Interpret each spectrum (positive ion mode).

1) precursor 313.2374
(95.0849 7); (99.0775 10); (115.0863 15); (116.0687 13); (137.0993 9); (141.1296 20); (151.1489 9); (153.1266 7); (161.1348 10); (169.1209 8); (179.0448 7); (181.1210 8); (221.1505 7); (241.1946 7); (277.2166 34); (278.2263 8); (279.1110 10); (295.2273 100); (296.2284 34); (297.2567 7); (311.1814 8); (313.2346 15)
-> C18H33O4+; most likely C18H32O4 as [M+H]+. No structure assigned. RT 4.7 min.

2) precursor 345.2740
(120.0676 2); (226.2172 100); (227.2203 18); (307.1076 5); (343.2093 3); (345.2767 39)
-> Best ion formula, uncertain: C18H37N2O4+. This scan alone may not settle the call. RT 4.7 min.

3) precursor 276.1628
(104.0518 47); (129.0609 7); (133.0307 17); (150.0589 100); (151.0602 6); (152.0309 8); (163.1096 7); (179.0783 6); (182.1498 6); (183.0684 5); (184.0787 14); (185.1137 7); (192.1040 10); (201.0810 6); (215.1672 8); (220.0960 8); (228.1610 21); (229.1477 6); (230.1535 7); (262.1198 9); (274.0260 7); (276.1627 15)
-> The ion is C13H26NO3S+. This scan alone may not settle the call. RT 4.7 min.

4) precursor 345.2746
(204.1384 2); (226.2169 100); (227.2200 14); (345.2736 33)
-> Best ion formula, uncertain: C18H37N2O4+. This scan alone may not settle the call. RT 4.8 min.

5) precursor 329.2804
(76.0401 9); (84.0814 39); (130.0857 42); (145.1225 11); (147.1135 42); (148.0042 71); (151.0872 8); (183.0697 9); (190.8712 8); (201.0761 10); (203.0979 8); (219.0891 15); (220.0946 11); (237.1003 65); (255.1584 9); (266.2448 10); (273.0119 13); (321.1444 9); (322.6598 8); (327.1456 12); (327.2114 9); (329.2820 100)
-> Fragments with one fitting formula: 145.1225 C8H17O2+, 130.0857 C6H12NO2+. RT 4.8 min.

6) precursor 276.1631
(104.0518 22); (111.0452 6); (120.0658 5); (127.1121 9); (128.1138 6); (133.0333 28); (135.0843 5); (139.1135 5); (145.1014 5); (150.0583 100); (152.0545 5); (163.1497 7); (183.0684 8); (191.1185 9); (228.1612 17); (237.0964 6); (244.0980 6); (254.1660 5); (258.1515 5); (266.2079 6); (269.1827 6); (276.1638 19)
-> Likely Met-C8:0, CCCCCCCC(=O)NC(CCSC)C(=O)O (C13H25NO3S, [M+H]+). Likely class: Carboxylic acids and derivatives. RT 4.8 min.
Assigned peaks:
276.1638 = C13H26NO3S+ (precursor)
258.1515 = C13H24NO2S+ (H2O lost)
150.0583 = C5H12NO2S+ (*NC(CCSC)C(=O)O)
145.1014 = C11H13+
135.0843 = C6H15OS+
127.1121 = C8H15O+ (*C(=O)CCCCCCC)
120.0658 = C4H10NO3+
104.0518 = C4H10NS+
Ranked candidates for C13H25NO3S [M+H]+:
Met-C8:0, CCCCCCCC(=O)NC(CCSC)C(=O)O, p=0.82
none of these, p=0.18

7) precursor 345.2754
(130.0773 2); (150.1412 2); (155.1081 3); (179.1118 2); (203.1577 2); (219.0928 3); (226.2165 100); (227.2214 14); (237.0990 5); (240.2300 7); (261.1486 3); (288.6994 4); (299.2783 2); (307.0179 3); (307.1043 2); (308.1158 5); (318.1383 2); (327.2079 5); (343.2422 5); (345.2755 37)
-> Tentatively CCCCCCCCCCCC(=O)NCCN(CCO)CC(=O)O or a related isomer (C18H36N2O4, [M+H]+). This scan alone may not settle the call. RT 4.8 min.
Assigned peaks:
345.2755 = C18H37N2O4+ (precursor)
226.2165 = C14H28NO+
Ranked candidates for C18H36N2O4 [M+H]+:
CCCCCCCCCCCC(=O)NCCN(CCO)CC(=O)O, p=0.60
none of these, p=0.40

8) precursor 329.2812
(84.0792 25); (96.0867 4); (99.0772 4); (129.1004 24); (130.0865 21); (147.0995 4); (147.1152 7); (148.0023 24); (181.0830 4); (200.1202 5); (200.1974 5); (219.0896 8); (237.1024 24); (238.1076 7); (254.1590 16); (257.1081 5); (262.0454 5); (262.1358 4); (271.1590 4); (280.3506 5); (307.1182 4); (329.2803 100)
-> Best ion formula, uncertain: C18H37N2O3+. This scan alone may not settle the call. RT 4.8 min.

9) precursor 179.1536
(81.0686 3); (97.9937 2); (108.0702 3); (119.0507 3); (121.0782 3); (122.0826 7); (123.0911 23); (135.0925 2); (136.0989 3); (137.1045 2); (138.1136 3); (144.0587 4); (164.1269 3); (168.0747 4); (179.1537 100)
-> Best ion formula, uncertain: C11H19N2+. This spectrum alone may not be enough to confirm it. RT 4.8 min.
Assigned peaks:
179.1537 = C11H19N2+ (precursor)
136.0989 = C8H12N2+•
123.0911 = C7H11N2+ (C4H8 lost)
122.0826 = C7H10N2+•
81.0686 = C6H9+ (C5H10N2 lost)
Ranked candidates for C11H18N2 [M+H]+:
Cc1cnc(C)c(CCC(C)C)n1, p=0.30
3,5-dimethyl-2-(3-methylbutyl)pyrazine, Cc1cnc(CCC(C)C)c(C)n1, p=0.08
5-Isopentyl-2,3-dimethylpyrazine, Cc1ncc(CCC(C)C)nc1C, p=0.03
none of these, p=0.59

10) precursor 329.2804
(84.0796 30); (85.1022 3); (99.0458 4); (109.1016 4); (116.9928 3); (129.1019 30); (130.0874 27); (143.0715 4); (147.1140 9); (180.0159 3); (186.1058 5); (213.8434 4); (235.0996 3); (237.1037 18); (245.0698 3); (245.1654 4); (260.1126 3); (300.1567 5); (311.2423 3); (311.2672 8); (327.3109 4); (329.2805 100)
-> Tentatively Lauroyl Lysine, CCCCCCCCCCCC(=O)NCCCCC(N)C(=O)O or a related isomer (C18H36N2O3, [M+H]+). RT 4.8 min.

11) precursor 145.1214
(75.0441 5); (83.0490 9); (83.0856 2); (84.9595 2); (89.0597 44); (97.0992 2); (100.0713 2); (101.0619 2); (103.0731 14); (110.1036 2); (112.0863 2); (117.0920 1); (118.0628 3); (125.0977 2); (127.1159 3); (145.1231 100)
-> Neutral losses: C3H6 to 103.0731, C4H8 to 89.0597. Fragments with one fitting formula: 89.0597 C4H9O2+, 75.0441 C3H7O2+. RT 4.8 min.

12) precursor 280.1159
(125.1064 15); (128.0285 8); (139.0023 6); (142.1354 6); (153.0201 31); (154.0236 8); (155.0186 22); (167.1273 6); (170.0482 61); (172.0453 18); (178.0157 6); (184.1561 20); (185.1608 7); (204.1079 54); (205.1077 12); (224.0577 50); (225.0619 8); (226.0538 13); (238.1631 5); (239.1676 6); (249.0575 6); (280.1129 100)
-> Fragments with one fitting formula: 125.1064 C7H13N2+. RT 4.9 min.

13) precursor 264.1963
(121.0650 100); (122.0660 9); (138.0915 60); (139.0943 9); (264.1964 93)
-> Tentatively N-[2-(4-hydroxyphenyl)ethyl]octanamide, CCCCCCCC(=O)NCCc1ccc(O)cc1 or a related isomer (C16H25NO2, [M+H]+). This scan alone may not settle the call. RT 4.9 min.
Assigned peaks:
264.1964 = C16H26NO2+ (precursor)
138.0915 = C8H12NO+
121.0650 = C8H9O+
Ranked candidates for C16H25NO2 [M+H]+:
N-[2-(4-hydroxyphenyl)ethyl]octanamide, CCCCCCCC(=O)NCCc1ccc(O)cc1, p=0.40
none of these, p=0.60

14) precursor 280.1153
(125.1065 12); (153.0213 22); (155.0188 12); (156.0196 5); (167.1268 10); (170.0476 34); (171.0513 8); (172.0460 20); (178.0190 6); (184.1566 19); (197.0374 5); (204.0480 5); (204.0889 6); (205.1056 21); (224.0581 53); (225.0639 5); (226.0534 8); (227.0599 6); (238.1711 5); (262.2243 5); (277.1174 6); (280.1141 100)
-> Fragments with one fitting formula: 125.1065 C7H13N2+. RT 4.9 min.

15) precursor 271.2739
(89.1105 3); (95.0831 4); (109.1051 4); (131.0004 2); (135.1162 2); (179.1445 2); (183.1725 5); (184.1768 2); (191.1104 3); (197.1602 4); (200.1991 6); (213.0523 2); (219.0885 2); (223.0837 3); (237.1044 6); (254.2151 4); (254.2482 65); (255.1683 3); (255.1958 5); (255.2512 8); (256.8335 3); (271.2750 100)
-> The ion is C16H35N2O+. RT 4.9 min.

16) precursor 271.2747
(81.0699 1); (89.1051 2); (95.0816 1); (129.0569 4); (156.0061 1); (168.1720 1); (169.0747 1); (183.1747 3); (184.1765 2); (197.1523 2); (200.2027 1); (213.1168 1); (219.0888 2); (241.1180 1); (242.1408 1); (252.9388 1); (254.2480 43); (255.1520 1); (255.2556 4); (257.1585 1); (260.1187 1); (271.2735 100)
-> [M+H]+ of C16H34N2O; probably putrescine-C12:0, CCCCCCCCCCCC(=O)NCCCCN or a near isomer. This scan alone may not settle the call. RT 4.9 min.
Assigned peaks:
271.2735 = C16H35N2O+ (precursor)
254.2480 = C16H32NO+ (NH3 lost)
Ranked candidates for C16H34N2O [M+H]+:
putrescine-C12:0, CCCCCCCCCCCC(=O)NCCCCN, p=0.16
4-amino-N-dodecylbutanamide, CCCCCCCCCCCCNC(=O)CCCN, p=0.06
none of these, p=0.78

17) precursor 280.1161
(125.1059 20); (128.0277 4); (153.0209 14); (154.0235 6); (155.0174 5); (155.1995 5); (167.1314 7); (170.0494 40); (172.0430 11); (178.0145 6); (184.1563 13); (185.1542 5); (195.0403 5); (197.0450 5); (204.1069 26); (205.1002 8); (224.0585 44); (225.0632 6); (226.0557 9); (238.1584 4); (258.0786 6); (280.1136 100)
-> Unassigned. RT 4.9 min.

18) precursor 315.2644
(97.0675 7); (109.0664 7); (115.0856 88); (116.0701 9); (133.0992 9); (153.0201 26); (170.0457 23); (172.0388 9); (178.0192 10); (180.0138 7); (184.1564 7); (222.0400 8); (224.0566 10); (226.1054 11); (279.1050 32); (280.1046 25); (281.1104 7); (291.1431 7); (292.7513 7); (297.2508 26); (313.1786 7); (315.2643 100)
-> C17H35N2O3+; most likely C17H34N2O3 as [M+H]+. No structure assigned. RT 4.9 min.

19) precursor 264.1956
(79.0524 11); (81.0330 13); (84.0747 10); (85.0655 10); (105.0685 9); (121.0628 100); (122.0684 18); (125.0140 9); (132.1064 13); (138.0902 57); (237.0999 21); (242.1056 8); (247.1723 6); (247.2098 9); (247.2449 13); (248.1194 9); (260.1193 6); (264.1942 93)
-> The ion is C16H26NO2+. Much of the strong signal is not assigned to this ion. RT 4.9 min.

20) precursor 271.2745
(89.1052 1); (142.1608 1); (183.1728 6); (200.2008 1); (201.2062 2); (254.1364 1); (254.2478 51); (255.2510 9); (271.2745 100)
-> [M+H]+ of C16H34N2O; probably putrescine-C12:0, CCCCCCCCCCCC(=O)NCCCCN or a near isomer. This scan alone may not settle the call. RT 4.9 min.
Assigned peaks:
271.2745 = C16H35N2O+ (precursor)
254.2478 = C16H32NO+ (NH3 lost)
183.1728 = C12H23O+ (C4H12N2 lost)
Ranked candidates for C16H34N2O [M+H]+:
putrescine-C12:0, CCCCCCCCCCCC(=O)NCCCCN, p=0.16
4-amino-N-dodecylbutanamide, CCCCCCCCCCCCNC(=O)CCCN, p=0.06
none of these, p=0.78

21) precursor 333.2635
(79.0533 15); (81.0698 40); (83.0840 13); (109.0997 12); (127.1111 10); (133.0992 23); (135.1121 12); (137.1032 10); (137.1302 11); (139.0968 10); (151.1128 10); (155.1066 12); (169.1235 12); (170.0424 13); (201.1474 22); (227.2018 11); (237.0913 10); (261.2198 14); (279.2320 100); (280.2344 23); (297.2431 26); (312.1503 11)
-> Best ion formula, uncertain: C18H37O5+. RT 4.9 min.
Assigned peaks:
279.2320 = C18H31O2+ (3 H2O lost)
261.2198 = C18H29O+ (H8O4 lost)
201.1474 = C11H21O3+
155.1066 = C9H15O2+
127.1111 = C8H15O+
81.0698 = C6H9+
79.0533 = C6H7+

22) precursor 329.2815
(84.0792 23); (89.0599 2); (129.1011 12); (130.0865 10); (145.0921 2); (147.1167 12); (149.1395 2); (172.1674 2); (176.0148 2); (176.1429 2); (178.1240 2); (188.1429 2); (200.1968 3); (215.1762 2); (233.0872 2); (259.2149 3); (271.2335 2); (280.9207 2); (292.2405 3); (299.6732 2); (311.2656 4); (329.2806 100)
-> The ion is C18H37N2O3+. This scan alone may not settle the call. RT 5.0 min.

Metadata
Organism: Homo sapiens
MS platform: maXis
Study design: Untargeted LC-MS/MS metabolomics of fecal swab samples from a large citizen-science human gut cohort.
Clinical group: unhealthy (not otherwise specified)
Material: feces
Extract: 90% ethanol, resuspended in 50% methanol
Data set: AmericanGut3K dataset
